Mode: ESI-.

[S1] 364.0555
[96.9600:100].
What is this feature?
Reads as inorganic or metal-containing ion. This scan alone may not settle the call. Confidence 0.78. RT = 1.1 min CE 30.

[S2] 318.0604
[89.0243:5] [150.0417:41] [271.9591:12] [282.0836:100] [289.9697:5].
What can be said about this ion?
[M+Cl]- of C10H13N5O5; best candidate, uncertain: Guanosine, Nc1nc2c(ncn2C2OC(CO)C(O)C2O)c(=O)[nH]1. This ion alone may not settle the call. Confidence 0.61. RT = 1.0 min CE 30.
Peak assignments: m/z 89.0243 C3H5O3- | m/z 150.0417 C5H4N5O- (C5H9ClO4 lost) | m/z 282.0836 C10H12N5O5- (HCl lost)

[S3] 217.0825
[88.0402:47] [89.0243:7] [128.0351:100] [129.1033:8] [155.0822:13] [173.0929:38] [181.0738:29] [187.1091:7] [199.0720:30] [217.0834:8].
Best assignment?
Likely Alanine glutamate, CC(N)C(=O)NC(CCC(=O)O)C(=O)O or a close isomer (C8H14N2O5, [M-H]-). Confidence 0.72. The spectrum may be mixed. RT = 0.7 min CE 30.
Peak assignments: m/z 88.0402 C3H6NO2- (C5H7NO3 lost) | m/z 89.0243 C3H5O3- (C5H8N2O2 lost) | m/z 128.0351 C5H6NO3- (C3H7NO2 lost) | m/z 129.1033 C6H13N2O- (C2O4 lost) | m/z 155.0822 C7H11N2O2- (CH2O3 lost) | m/z 173.0929 C7H13N2O3- (CO2 lost) | m/z 199.0720 C8H11N2O4- (H2O lost) | m/z 217.0834 C8H13N2O5- precursor
Candidates for C8H14N2O5 [M-H]-, with the chance of each: 0.72 Alanine glutamate, CC(N)C(=O)NC(CCC(=O)O)C(=O)O | 0.28 none of these

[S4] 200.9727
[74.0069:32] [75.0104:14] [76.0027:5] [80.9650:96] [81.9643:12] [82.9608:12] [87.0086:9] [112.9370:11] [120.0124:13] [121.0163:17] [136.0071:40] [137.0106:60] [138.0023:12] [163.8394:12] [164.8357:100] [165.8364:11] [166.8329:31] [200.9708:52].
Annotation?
Unknown. The spectrum may be mixed. RT = 0.7 min CE 30.

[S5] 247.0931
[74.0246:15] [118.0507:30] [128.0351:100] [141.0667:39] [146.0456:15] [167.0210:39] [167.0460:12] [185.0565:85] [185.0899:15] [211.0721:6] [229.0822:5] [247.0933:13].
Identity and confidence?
[M-H]- of C9H16N2O6; a weak lead is gamma-glutamylthreonine, CC(O)C(NC(=O)CCC(N)C(=O)O)C(=O)O or something close to it. Likely class: Carboxylic acids and derivatives. Confidence 0.51. RT = 0.7 min CE 30.
Peak assignments: m/z 74.0246 C2H4NO2- (C7H11NO4 lost) | m/z 118.0507 C4H8NO3- (C5H7NO3 lost) | m/z 128.0351 C5H6NO3- (C4H9NO3 lost) | m/z 141.0667 C6H9N2O2- (C3H6O4 lost) | m/z 146.0456 C5H8NO4- (C4H7NO2 lost) | m/z 167.0460 C7H7N2O3- (C2H8O3 lost) | m/z 185.0565 C7H9N2O4- (C2H6O2 lost) | m/z 211.0721 C9H11N2O4- (2 H2O lost) | m/z 229.0822 C9H13N2O5- (H2O lost) | m/z 247.0933 C9H15N2O6- precursor
Candidates for C9H16N2O6 [M-H]-, with the chance of each: 0.42 gamma-glutamylthreonine, CC(O)C(NC(=O)CCC(N)C(=O)O)C(=O)O | 0.05 Glu-Thr, CC(O)C(NC(=O)C(N)CCC(=O)O)C(=O)O | 0.53 none of these

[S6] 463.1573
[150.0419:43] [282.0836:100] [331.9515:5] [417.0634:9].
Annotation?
Unassigned. RT = 1.0 min CE 30.

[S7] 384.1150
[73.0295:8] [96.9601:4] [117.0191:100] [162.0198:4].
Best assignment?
Tentative formulas, best first: C13H22NO12-, score 0.15; C14H26NO7S2-, score 0.11. RT = 1.1 min CE 30.

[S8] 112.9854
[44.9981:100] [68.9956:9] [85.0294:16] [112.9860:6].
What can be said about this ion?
C2F3O2-; most likely C2HF3O2 as [M-H]-. No structure assigned. Much of the strong signal is not assigned to this ion. RT = 0.8 min CE 30.

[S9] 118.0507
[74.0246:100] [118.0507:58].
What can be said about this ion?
Likely threonine, CC(O)C(N)C(=O)O (C4H9NO3, [M-H]-). Likely class: Carboxylic acids and derivatives. Confidence 0.80. RT = 0.6 min CE 30.
Peak assignments: m/z 74.0246 C2H4NO2- glycinate | m/z 118.0507 C4H8NO3- precursor
Candidates for C4H9NO3 [M-H]-, with the chance of each: 0.80 threonine, CC(O)C(N)C(=O)O | 0.04 1-amino-1,3-dihydroxybutan-2-one, CC(O)C(=O)C(N)O | 0.16 none of these

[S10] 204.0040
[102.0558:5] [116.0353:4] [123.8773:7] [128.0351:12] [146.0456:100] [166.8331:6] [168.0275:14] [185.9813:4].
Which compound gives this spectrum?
Mass differences fit HCl to 168.0275. RT = 0.8 min CE 30.

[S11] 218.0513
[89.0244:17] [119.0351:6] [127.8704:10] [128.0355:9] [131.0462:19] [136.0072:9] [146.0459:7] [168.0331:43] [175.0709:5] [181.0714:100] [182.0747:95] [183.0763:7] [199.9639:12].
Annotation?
Mass differences fit HCl to 182.0747. The spectrum may be mixed. RT = 0.6 min CE 30.

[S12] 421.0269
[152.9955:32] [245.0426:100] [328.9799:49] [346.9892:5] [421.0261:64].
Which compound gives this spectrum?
[M+Na-2H]- of C9H22O13P2; best candidate, uncertain: bis(glycerophospho)glycerol, O=P(O)(OCC(O)CO)OCC(O)COP(=O)(O)OCC(O)CO. This ion alone may not settle the call. Confidence 0.57. RT = 0.8 min CE 30.
Peak assignments: m/z 245.0426 C6H14O8P- (C3H6NaO5P lost) | m/z 328.9799 C6H12NaO10P2- (C3H8O3 lost) | m/z 421.0261 C9H20NaO13P2- precursor

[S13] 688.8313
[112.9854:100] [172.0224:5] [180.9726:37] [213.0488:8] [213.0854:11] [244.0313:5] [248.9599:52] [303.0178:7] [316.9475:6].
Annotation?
Reads as inorganic or metal-containing ion. Confidence 0.80. RT = 0.6 min CE 30.

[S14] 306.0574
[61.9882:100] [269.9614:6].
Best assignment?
Tentative formulas, best first: C9H12N3O9-, score 0.54. RT = 1.0 min CE 30.

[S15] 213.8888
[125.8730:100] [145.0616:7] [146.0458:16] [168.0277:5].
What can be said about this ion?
Reads as inorganic or metal-containing ion. Confidence 0.80. RT = 0.8 min CE 30.

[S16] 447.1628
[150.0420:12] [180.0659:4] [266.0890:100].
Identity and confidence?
No confident match or formula. RT = 1.1 min CE 30.

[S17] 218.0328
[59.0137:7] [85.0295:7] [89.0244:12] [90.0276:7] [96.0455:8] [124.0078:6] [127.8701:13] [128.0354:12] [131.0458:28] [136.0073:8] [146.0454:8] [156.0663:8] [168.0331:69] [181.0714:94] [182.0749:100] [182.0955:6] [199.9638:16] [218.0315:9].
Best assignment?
No annotation. The spectrum may be mixed. RT = 0.6 min CE 30.

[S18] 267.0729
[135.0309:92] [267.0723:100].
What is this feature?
Likely Inosine, O=c1nc[nH]c2c1ncn2C1OC(CO)C(O)C1O (C10H12N4O5, [M-H]-). Confidence 0.80. RT = 1.0 min CE 30.
Peak assignments: m/z 135.0309 C5H3N4O- (piece *n1cnc2c(=O)nc[nH]c21) | m/z 267.0723 C10H11N4O5- precursor
Candidates for C10H12N4O5 [M-H]-, with the chance of each: 0.80 Inosine, O=c1nc[nH]c2c1ncn2C1OC(CO)C(O)C1O | 0.05 Allopurinol riboside, OCC1OC(n2ncc3c(O)ncnc32)C(O)C1O | 0.15 none of these

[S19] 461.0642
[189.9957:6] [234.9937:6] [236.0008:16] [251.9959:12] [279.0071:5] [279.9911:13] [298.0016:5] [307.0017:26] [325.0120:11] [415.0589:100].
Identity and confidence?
Tentative formulas, best first: C12H21N4O11S2-, score 0.13. Mass differences fit CH2O2 to 415.0589. RT = 1.0 min CE 30.

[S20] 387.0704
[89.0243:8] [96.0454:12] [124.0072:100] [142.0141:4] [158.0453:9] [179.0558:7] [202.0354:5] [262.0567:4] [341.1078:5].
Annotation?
Tentative formulas, best first: C13H16N4O8P-, score 0.30; C11H19N2O11S-, score 0.17. RT = 0.7 min CE 30.

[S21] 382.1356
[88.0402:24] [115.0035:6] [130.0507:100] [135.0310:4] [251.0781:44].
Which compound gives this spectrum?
Not annotated. RT = 1.1 min CE 30.

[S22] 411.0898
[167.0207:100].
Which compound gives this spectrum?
No confident match or formula. RT = 1.0 min CE 30.

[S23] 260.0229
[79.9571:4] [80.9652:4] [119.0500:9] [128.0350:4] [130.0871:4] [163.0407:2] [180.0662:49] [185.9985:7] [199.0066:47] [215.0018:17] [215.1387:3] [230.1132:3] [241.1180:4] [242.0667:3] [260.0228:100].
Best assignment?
Likely tyrosine O-sulfate, NC(Cc1ccc(OS(=O)(=O)O)cc1)C(=O)O (C9H11NO6S, [M-H]-). Confidence 0.76. RT = 1.1 min CE 30.
Peak assignments: m/z 80.9652 HO3S- (C9H9NO3 lost) | m/z 119.0500 C8H7O- (CH3NO5S lost) | m/z 128.0350 C5H6NO3- (C4H4O3S lost) | m/z 163.0407 C9H7O3- (H3NO3S lost) | m/z 180.0662 C9H10NO3- (piece *Oc1ccc(CC(N)C(=O)O)cc1) | m/z 185.9985 C7H6O4S-• | m/z 199.0066 C8H7O4S- (CH3NO2 lost) | m/z 215.0018 C8H7O5S- (CH3NO lost) | m/z 260.0228 C9H10NO6S- precursor
Candidates for C9H11NO6S [M-H]-, with the chance of each: 0.76 tyrosine O-sulfate, NC(Cc1ccc(OS(=O)(=O)O)cc1)C(=O)O | 0.24 none of these

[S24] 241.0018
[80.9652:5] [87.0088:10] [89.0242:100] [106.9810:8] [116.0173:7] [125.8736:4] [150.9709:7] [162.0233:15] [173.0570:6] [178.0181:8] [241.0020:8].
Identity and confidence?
Tentative formulas, best first: C6H9O8S-, score 0.77. Under C6H9O8S-: assigned ions: 150.9709 C3H3O5S-, 106.9810 C2H3O3S-, 89.0242 C3H5O3-, 87.0088 C3H3O3-, 80.9652 HO3S-. RT = 0.9 min CE 30.

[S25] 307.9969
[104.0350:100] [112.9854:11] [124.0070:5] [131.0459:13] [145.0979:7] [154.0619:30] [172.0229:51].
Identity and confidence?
No annotation. RT = 0.6 min CE 30.

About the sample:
Organism or sample type: Mus musculus
Acquired on: Thermo Orbitrap Exploris 120
Preparation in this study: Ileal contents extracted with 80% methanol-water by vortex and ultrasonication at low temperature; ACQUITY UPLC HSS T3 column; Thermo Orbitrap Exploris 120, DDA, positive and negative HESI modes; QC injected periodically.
Time: 8 weeks
Strain: C57BL/6J
Dose: 24 mg/kg
Treatment: sodium fluoride (gavage)
Material: ileal contents
Extract: 80% methanol-water
Study: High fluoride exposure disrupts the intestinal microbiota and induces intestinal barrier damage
